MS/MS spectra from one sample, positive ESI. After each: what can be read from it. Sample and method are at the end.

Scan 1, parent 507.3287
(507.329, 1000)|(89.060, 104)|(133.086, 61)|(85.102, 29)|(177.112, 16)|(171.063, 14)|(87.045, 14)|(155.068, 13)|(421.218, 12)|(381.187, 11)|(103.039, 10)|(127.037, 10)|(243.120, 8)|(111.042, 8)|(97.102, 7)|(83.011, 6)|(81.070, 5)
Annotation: [M+Na]+ of C27H48O7; a weak lead is CCCCCCCCCc1ccc(OCCOCCOCCOCCOCCOCCO)cc1 or something close to it. Likely class: Benzene and substituted derivatives. This ion alone may not settle the call. (p = 0.50). Observed at 332 s.
Peak formulas, by exact mass: 81.070 C6H9+; 83.011 C2H4NaO2+; 85.102 C6H13+; 87.045 C4H7O2+; 97.102 C7H13+; 103.039 C4H7O3+; 111.042 C4H8NaO2+; 127.037 C4H8NaO3+; 155.068 C6H12NaO3+; 171.063 C6H12NaO4+; 243.120 C10H20NaO5+; 381.187 C18H30NaO7+; 507.329 C27H48NaO7+ precursor

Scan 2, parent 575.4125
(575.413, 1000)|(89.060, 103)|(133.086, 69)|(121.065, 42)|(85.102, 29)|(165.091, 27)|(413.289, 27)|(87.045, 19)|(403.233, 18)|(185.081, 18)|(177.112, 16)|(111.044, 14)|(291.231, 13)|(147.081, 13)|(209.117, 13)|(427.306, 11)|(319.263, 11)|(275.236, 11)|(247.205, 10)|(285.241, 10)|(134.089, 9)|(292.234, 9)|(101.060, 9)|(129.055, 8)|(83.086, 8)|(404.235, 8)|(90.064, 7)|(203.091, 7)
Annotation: Ion C29H60NaO9+, likely [M+Na]+ of C29H60O9; structure open. Likely class: Organooxygen compounds. This ion alone may not settle the call. (p = 0.85). Observed at 337 s.
Peak formulas, by exact mass: 83.086 C6H11+; 85.102 C6H13+; 87.045 C4H7O2+; 89.060 C4H9O2+; 101.060 C5H9O2+; 111.044 C6H7O2+; 121.065 C8H9O+; 129.055 C6H9O3+; 147.081 C10H11O+; 165.091 C10H13O2+; 185.081 C9H13O4+; 203.091 C9H15O5+; 209.117 C12H17O3+; 247.205 C17H27O+; 275.236 C19H31O+; 291.231 C19H31O2+; 413.289 C21H42NaO6+; 575.413 C29H60NaO9+ precursor

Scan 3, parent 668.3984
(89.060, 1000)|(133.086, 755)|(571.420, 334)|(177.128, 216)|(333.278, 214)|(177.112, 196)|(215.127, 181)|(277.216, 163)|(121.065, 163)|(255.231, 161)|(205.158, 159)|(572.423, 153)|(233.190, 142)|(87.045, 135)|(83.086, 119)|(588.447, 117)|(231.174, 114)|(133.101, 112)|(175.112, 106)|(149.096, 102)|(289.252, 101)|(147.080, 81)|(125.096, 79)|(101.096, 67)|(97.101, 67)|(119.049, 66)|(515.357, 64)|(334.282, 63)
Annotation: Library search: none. No formula scored well. Fragments with one fitting formula: 149.096 C10H13O+, 125.096 C8H13O+, 121.065 C8H9O+, 101.096 C6H13O+, 97.101 C7H13+, 89.060 C4H9O2+, 87.045 C4H7O2+, 83.086 C6H11+. Commonly read as 89.060 (polyethylene glycol unit), though other structures fit. Observed at 338 s.

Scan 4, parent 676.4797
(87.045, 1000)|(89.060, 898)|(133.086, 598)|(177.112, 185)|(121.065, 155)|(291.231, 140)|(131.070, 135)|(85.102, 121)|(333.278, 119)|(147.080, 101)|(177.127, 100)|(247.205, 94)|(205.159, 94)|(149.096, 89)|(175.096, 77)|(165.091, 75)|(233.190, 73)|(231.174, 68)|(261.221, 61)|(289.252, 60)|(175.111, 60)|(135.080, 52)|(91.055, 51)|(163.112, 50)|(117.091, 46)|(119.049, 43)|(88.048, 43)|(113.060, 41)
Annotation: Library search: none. No formula scored well. Fragments with one fitting formula: 149.096 C10H13O+, 131.070 C6H11O3+, 121.065 C8H9O+, 91.055 C7H7+, 89.060 C4H9O2+, 87.045 C4H7O2+, 85.102 C6H13+. Commonly read as 89.060 (polyethylene glycol unit), though other structures fit. Observed at 338 s.

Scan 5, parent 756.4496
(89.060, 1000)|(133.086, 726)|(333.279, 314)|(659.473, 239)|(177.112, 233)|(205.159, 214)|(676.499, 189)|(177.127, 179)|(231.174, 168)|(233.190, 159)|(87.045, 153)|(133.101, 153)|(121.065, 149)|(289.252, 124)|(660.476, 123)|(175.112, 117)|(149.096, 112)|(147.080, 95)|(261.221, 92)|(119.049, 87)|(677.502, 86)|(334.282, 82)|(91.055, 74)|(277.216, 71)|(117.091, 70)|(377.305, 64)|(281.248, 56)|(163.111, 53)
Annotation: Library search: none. Candidate ion formulas, none certain: C37H67NNaO13+ (91% of fragment height). Fragments with one fitting formula: 149.096 C10H13O+, 121.065 C8H9O+, 117.091 C6H13O2+, 91.055 C7H7+, 89.060 C4H9O2+, 87.045 C4H7O2+. Commonly read as 89.060 (polyethylene glycol unit), though other structures fit. Observed at 341 s.

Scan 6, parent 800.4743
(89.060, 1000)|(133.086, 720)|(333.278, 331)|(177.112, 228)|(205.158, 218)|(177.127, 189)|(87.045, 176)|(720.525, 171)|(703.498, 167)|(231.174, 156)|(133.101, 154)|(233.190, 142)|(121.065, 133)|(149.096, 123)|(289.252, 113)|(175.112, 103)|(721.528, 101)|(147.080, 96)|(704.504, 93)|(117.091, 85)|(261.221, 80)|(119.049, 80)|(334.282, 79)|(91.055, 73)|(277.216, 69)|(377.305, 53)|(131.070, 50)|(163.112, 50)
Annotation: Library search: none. No formula scored well. Fragments with one fitting formula: 131.070 C6H11O3+, 121.065 C8H9O+, 117.091 C6H13O2+, 91.055 C7H7+, 89.060 C4H9O2+, 87.045 C4H7O2+. Commonly read as 89.060 (polyethylene glycol unit), though other structures fit. Observed at 341 s.

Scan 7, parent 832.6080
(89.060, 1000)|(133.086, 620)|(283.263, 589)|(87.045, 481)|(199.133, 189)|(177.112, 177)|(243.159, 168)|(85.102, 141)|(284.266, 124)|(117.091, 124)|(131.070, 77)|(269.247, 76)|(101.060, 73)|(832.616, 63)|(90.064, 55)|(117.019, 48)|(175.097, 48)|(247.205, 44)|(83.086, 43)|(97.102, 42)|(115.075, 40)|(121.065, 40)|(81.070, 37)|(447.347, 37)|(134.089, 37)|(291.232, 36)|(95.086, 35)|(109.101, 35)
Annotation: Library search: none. No formula scored well. Fragments with one fitting formula: 131.070 C6H11O3+, 117.091 C6H13O2+, 101.060 C5H9O2+, 89.060 C4H9O2+, 87.045 C4H7O2+, 85.102 C6H13+. Commonly read as 89.060 (polyethylene glycol unit), though other structures fit. Observed at 344 s.

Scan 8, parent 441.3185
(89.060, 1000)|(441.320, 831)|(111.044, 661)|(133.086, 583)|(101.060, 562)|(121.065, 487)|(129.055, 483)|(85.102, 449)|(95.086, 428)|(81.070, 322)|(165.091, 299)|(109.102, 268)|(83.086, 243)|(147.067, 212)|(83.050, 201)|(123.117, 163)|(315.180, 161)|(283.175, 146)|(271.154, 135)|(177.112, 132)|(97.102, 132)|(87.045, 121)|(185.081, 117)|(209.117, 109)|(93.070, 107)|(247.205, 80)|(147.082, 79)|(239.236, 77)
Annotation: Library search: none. No formula scored well. Fragments with one fitting formula: 147.067 C7H7N4+, 129.055 C6H9O3+, 123.117 C9H15+, 121.065 C8H9O+, 111.044 C6H7O2+, 109.102 C8H13+, 101.060 C5H9O2+, 97.102 C7H13+, 95.086 C7H11+, 93.070 C7H9+, 89.060 C4H9O2+, 87.045 C4H7O2+, 85.102 C6H13+, 83.086 C6H11+, 83.050 C5H7O+, 81.070 C6H9+. Commonly read as 89.060 (polyethylene glycol unit), though other structures fit. Observed at 345 s.

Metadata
Source given for the study: environmental samples
Acquired on: Q Exactive
Preparation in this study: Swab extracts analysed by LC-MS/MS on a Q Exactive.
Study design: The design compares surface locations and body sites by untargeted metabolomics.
Run details: area: back; material: car surface swab
Title: MS Human habitat Group 3
MassIVE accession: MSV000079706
